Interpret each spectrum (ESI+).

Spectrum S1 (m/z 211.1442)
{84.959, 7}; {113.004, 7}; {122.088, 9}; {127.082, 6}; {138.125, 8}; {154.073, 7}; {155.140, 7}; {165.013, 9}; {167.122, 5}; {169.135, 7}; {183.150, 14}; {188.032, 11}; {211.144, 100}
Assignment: Ion C11H19N2O2+, likely [M+H]+ of C11H18N2O2; structure open. RT 5.2 min.

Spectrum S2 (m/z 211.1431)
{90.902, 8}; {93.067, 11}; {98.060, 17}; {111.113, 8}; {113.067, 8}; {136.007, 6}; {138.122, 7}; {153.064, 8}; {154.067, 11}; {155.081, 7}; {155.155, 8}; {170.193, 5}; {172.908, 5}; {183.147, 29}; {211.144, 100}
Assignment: The ion is C11H19N2O2+. A better scan would help confirm this. RT 5.2 min.

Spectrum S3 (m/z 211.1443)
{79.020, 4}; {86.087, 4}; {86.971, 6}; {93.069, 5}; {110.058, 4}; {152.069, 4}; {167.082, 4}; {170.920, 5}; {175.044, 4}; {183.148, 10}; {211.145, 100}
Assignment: Ion C11H19N2O2+, likely [M+H]+ of C11H18N2O2; structure open. RT 5.3 min.

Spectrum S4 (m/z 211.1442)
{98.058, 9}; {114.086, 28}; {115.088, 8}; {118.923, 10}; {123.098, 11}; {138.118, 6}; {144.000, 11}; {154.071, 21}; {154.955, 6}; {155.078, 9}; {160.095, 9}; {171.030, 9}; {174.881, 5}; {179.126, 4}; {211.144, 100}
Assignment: Ion formula probably C11H19N2O2+. RT 5.3 min.

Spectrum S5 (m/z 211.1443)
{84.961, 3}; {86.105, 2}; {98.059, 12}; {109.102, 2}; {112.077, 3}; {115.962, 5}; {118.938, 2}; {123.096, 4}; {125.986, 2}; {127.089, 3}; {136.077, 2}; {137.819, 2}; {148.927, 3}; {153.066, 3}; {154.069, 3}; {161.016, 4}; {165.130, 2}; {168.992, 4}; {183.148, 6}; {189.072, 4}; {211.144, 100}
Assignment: Ion C11H19N2O2+, likely [M+H]+ of C11H18N2O2; structure open. RT 5.3 min.

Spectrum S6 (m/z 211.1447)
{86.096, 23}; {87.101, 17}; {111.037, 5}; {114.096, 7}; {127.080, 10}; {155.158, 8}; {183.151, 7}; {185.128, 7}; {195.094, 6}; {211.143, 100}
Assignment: Ion C11H19N2O2+, likely [M+H]+ of C11H18N2O2; structure open. RT 5.3 min.

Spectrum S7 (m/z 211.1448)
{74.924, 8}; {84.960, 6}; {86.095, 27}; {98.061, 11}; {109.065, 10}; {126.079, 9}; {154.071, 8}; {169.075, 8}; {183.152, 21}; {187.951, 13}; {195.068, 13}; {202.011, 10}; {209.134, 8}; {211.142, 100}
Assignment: Ion C11H19N2O2+, likely [M+H]+ of C11H18N2O2; structure open. RT 5.3 min.

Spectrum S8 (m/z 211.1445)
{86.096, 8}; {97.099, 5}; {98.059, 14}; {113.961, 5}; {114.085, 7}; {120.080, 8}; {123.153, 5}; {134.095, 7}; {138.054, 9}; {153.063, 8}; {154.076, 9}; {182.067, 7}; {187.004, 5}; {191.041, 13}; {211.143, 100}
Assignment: Ion formula probably C11H19N2O2+. RT 5.4 min.

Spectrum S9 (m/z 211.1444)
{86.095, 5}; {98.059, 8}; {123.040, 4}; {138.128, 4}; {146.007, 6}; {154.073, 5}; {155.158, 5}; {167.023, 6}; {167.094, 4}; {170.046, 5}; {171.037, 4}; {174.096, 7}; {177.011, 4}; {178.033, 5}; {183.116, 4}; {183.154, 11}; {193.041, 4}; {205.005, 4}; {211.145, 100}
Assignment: Ion formula probably C11H19N2O2+. RT 5.4 min.

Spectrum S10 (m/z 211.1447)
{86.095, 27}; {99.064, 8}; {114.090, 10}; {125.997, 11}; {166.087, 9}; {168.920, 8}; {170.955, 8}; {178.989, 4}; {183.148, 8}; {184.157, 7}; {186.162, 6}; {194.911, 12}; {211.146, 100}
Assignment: Ion C11H19N2O2+, likely [M+H]+ of C11H18N2O2; structure open. RT 5.4 min.

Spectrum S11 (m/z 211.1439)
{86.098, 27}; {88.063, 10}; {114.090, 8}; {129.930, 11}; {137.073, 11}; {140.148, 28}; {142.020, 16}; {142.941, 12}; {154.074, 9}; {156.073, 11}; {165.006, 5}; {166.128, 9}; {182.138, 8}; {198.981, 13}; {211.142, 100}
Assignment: Ion C11H19N2O2+, likely [M+H]+ of C11H18N2O2; structure open. Much of the strong signal is not assigned to this ion. RT 5.4 min.

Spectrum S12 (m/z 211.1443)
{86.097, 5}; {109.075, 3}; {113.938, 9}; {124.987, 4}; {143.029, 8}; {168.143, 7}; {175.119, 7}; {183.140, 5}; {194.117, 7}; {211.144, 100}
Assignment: Ion C11H19N2O2+, likely [M+H]+ of C11H18N2O2; structure open. RT 5.5 min.

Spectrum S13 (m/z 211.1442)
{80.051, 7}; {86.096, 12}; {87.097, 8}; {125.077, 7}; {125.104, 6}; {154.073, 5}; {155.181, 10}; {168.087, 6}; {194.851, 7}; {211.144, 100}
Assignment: Ion C11H19N2O2+, likely [M+H]+ of C11H18N2O2; structure open. RT 5.5 min.

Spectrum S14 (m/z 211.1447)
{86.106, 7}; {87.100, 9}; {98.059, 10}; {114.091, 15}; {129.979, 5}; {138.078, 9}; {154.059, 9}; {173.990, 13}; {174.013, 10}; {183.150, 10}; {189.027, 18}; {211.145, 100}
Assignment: The ion is C11H19N2O2+. A better scan would help confirm this. RT 5.5 min.

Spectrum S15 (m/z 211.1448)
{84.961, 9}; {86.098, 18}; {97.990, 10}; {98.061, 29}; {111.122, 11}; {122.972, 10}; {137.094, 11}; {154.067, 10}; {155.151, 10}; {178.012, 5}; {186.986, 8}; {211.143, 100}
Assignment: Ion formula probably C11H19N2O2+. RT 5.5 min.

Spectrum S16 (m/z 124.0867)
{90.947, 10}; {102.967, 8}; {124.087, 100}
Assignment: Ion formula probably C6H10N3+. A better scan would help confirm this. RT 5.5 min.

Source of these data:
Organism listed for the study: Homo sapiens
Mass spectrometer: maXis
This injection: method: C18 reverse phase, positive ESI, maXis Impact HD; material: culture supernatant; medium: reinforced clostridial medium; extract: SPE, 100% methanol elution; setting: anaerobic; strain: Gardnerella vaginalis JCP8522
Data set: HMP cultures full set
Keywords: bacteria, cultures, gut
